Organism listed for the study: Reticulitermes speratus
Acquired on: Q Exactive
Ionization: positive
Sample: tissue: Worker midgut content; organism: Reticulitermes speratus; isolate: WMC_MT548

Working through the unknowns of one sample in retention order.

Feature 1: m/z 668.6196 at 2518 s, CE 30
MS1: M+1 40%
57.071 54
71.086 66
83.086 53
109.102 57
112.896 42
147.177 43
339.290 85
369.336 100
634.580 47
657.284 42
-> Ion formula probably C41H82NO5+. Confidence 0.73.
Peak formulas, by exact mass: 57.071 = C4H9+; 71.086 = C5H11+; 83.086 = C6H11+; 109.102 = C8H13+; 339.290 = C21H39O3+; 634.580 = C40H76NO4+ (loss of CH6O)

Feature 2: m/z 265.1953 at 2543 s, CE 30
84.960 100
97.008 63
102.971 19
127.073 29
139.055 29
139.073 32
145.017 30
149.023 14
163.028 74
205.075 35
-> No formula scored well. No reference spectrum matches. The spectrum may be mixed.

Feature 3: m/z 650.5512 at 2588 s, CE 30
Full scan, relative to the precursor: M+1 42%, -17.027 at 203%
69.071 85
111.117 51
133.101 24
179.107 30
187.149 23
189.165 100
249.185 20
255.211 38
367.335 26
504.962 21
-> No formula scored well. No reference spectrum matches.
